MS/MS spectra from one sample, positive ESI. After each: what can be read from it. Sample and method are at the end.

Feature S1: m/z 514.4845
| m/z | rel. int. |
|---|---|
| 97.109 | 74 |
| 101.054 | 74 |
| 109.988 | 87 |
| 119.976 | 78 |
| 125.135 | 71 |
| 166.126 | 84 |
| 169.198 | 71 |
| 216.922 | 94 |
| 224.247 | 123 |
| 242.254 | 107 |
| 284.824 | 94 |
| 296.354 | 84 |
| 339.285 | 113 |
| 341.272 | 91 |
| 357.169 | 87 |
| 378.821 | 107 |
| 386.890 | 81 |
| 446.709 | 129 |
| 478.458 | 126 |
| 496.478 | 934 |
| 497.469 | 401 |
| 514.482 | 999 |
Ion formula C31H64NO4+; adduct and structure open. RT = 8.7 min

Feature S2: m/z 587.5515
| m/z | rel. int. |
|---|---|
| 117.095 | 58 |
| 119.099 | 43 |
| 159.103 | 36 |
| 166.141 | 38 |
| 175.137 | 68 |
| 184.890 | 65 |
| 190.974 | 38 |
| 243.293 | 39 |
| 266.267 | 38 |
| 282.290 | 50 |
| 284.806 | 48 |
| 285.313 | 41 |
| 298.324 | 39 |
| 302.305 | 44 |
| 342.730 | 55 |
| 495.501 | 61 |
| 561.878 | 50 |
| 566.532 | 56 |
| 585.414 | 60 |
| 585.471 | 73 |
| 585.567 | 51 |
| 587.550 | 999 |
Best ion formula, uncertain: C36H72N2NaO2+. Another ion of the same compound would help confirm this. RT = 8.8 min

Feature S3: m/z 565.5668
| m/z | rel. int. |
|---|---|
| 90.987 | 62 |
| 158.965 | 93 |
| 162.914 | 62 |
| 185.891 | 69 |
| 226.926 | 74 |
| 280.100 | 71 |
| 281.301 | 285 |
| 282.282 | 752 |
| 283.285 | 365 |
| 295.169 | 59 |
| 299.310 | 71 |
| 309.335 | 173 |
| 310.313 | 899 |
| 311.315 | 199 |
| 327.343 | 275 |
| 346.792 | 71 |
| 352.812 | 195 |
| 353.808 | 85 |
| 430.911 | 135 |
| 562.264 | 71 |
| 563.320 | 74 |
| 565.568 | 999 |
Best ion formula, uncertain: C36H73N2O2+. RT = 8.8 min

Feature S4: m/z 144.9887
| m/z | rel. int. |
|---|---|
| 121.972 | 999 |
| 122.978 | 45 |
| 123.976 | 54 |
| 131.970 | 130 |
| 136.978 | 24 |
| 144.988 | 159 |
Likely inorganic or metal-containing ion. RT = 8.8 min

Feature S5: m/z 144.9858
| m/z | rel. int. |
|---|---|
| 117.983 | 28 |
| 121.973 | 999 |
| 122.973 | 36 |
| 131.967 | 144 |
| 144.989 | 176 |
Likely inorganic or metal-containing ion. A better scan would help confirm this. RT = 8.8 min

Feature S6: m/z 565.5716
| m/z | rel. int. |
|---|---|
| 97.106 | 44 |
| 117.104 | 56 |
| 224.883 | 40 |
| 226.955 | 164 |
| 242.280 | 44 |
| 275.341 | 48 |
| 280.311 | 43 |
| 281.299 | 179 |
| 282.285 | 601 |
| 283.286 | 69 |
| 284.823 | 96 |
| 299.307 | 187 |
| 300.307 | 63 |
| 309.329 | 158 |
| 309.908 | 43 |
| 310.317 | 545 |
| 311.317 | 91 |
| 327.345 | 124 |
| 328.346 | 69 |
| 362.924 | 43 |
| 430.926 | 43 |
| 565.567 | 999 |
Best ion formula, uncertain: C36H73N2O2+. A better scan would help confirm this. Some main peaks are unassigned, so the spectrum may be mixed. RT = 8.8 min

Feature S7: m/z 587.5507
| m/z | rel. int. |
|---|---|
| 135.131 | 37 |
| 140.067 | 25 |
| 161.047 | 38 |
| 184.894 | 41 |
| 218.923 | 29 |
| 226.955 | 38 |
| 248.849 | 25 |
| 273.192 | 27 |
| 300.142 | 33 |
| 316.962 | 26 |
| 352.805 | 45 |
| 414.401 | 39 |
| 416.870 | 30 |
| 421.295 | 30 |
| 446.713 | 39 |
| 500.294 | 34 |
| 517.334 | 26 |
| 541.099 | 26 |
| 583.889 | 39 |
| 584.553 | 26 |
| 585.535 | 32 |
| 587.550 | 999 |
Best ion formula, uncertain: C36H72N2NaO2+. Another ion of the same compound would help confirm this. RT = 8.8 min

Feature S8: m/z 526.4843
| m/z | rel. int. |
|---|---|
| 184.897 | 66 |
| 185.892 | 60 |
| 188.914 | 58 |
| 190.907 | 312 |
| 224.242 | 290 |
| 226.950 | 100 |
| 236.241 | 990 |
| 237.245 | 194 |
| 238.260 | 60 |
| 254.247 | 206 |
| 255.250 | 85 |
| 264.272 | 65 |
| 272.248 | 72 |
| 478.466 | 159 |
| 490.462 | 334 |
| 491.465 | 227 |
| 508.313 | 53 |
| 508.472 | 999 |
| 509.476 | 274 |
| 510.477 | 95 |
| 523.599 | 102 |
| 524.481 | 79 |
Ion formula C32H64NO4+; adduct and structure open. A better scan would help confirm this. RT = 8.9 min

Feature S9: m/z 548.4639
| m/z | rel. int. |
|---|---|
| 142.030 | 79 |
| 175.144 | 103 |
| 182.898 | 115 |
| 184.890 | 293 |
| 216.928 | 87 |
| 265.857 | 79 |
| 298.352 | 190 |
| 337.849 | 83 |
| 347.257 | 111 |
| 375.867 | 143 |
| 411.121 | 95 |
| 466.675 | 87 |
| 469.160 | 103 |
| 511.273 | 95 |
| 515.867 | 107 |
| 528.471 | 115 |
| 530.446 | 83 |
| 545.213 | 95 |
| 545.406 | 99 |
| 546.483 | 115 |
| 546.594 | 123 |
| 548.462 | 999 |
Ion formula C32H63NNaO4+; adduct and structure open. Another ion of the same compound would help confirm this. Some main peaks are unassigned, so the spectrum may be mixed. RT = 8.9 min

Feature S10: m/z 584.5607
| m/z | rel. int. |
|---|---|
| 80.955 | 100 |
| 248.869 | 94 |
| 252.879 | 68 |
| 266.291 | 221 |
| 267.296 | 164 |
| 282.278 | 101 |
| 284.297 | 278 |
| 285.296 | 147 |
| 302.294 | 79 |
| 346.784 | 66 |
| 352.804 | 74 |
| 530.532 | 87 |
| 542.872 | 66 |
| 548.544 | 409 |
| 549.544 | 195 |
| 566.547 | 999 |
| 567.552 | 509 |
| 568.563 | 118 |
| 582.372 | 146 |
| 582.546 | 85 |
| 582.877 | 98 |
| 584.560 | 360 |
A weak lead: Cer 36:0;O3, C36H73NO4, [M+H]+. RT = 8.9 min.
Fragment ions: 282.278 = C18H36NO+ | 284.297 = C18H38NO+ | 530.532 = C36H68NO+ | 548.544 = C36H70NO2+ | 566.547 = C36H72NO3+ | 584.560 = precursor

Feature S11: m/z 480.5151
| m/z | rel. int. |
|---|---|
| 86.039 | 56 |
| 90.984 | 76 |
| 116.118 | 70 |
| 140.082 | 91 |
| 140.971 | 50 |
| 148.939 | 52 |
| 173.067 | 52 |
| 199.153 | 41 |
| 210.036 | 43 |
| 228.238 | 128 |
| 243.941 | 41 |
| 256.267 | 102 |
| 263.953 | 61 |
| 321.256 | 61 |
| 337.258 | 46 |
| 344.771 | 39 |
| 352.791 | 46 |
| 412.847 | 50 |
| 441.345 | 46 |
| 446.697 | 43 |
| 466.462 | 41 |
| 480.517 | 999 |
Best ion formula, uncertain: C32H66NO+. A better scan would help confirm this. RT = 8.9 min

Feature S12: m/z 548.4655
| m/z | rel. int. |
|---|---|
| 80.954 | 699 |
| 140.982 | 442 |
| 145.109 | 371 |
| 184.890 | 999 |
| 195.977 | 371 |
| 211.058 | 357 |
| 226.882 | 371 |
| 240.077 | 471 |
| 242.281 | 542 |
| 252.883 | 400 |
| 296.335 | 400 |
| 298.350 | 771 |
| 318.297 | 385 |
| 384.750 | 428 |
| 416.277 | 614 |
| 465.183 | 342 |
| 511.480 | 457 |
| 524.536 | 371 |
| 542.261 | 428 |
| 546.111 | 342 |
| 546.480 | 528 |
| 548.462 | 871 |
Best ion formula, uncertain: C32H63NNaO4+. Another ion of the same compound would help confirm this. Some main peaks are unassigned, so the spectrum may be mixed. RT = 8.9 min

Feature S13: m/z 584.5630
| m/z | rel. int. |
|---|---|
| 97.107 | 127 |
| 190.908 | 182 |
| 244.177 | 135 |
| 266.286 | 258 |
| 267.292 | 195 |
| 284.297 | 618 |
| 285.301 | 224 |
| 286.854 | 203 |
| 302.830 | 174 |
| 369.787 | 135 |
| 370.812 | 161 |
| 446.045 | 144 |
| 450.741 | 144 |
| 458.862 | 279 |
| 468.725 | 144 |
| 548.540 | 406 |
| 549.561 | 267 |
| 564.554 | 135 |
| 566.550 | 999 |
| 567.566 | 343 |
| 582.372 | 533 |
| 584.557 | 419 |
A weak lead: Cer 36:0;O3, C36H73NO4, [M+H]+. Some main peaks are unassigned, so the spectrum may be mixed. RT = 8.9 min

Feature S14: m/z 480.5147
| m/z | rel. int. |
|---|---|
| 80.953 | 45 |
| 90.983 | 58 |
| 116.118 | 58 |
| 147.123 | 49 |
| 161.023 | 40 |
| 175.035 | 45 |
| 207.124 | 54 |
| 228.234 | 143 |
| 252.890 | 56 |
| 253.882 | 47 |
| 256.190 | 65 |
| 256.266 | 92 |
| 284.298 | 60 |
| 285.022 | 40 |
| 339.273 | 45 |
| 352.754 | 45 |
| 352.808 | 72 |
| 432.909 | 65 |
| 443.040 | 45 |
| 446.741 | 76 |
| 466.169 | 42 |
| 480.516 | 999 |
Best ion formula, uncertain: C32H66NO+. RT = 8.9 min

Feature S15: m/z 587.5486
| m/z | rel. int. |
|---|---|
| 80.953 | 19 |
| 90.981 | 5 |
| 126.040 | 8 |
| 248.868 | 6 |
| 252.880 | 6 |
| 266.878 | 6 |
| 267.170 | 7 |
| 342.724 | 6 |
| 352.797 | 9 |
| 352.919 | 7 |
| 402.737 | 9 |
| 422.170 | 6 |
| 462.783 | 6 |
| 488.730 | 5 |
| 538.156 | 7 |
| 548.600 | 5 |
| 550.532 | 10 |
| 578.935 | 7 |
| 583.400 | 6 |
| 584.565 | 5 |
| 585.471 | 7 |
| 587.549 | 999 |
Best ion formula, uncertain: C36H72N2NaO2+. Another ion of the same compound would help confirm this. RT = 8.9 min

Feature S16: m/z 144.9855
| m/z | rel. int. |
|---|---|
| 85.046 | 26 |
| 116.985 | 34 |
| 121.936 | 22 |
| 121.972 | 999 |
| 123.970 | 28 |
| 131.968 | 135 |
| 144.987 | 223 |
Likely inorganic or metal-containing ion. RT = 8.9 min

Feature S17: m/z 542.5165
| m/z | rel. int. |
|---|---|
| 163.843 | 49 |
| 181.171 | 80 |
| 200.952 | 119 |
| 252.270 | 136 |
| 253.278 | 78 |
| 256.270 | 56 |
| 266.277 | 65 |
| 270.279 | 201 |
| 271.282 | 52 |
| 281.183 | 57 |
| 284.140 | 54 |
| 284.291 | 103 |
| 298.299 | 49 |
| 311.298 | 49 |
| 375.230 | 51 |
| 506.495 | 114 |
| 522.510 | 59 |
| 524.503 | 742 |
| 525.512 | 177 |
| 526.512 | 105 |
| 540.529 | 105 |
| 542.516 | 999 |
C33H68NO4+; most likely C33H67NO4 as [M+H]+. No structure assigned. Likely class: Sphingolipids. RT = 9.0 min.
Fragment ions: 252.270 = C17H34N+ | 270.279 = C17H36NO+ | 506.495 = C33H64NO2+ | 524.503 = C33H66NO3+ | 542.516 = precursor

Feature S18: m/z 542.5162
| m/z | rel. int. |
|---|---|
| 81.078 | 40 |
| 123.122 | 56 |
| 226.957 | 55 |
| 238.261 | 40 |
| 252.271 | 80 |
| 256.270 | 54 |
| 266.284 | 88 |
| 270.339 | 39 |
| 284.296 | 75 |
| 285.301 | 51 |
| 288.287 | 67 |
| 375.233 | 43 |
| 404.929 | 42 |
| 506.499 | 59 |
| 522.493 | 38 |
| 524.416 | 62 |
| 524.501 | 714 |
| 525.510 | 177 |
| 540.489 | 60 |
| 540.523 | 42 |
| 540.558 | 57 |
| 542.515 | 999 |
A weak lead: Cer 33:0;O3, C33H67NO4, [M+H]+. RT = 9.0 min.
Fragment ions: 266.284 = C18H36N+ | 284.296 = C18H38NO+ | 524.501 = C33H66NO3+ | 542.515 = precursor

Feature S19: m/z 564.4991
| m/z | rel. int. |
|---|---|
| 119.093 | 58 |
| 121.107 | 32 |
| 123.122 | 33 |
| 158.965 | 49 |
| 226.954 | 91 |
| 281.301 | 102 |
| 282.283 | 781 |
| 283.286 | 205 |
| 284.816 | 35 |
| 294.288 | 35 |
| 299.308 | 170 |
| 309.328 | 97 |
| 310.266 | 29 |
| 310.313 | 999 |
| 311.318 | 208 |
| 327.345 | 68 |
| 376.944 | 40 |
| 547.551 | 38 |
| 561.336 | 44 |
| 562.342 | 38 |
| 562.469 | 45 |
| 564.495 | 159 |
Ion formula C33H67NNaO4+; adduct and structure open. Another ion of the same compound would help confirm this. RT = 9.0 min

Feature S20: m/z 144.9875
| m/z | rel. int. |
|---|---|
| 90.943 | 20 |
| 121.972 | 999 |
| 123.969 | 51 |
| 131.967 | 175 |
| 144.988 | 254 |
Likely inorganic or metal-containing ion. RT = 9.0 min

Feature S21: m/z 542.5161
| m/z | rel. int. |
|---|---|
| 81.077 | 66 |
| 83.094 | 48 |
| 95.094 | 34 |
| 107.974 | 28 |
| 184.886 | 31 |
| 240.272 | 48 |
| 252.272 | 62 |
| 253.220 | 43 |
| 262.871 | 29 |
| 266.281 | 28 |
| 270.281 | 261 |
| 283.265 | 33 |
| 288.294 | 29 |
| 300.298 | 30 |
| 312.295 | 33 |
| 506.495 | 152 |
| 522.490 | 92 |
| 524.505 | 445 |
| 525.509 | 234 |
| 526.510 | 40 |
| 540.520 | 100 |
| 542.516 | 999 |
C33H68NO4+; most likely C33H67NO4 as [M+H]+. No structure assigned. RT = 9.0 min.
Fragment ions: 270.281 = C17H36NO+ | 283.265 = C18H35O2+ | 506.495 = C33H64NO2+ | 524.505 = C33H66NO3+ | 542.516 = precursor

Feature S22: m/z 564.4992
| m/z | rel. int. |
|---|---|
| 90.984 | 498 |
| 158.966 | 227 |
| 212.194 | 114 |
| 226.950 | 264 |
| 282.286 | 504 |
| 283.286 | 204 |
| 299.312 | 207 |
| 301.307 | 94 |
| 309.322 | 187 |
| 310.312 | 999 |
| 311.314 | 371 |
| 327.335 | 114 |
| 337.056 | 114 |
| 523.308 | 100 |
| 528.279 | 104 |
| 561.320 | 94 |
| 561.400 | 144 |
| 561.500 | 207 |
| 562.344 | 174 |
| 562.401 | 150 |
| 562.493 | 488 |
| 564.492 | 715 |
Best ion formula, uncertain: C33H67NNaO4+. Another ion of the same compound would help confirm this. Some main peaks are unassigned, so the spectrum may be mixed. RT = 9.1 min

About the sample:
Organism or sample type: Homo sapiens
Mass spectrometer: impact
Study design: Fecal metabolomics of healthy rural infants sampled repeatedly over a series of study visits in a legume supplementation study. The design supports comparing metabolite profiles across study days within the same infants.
Sample metadata: clinical group: healthy; material: feces; time: day 12; extract: ethanol-water (9:1); method: C18 reverse phase, ESI positive, Maxis Impact HD
Dataset: Malawi Legume Study
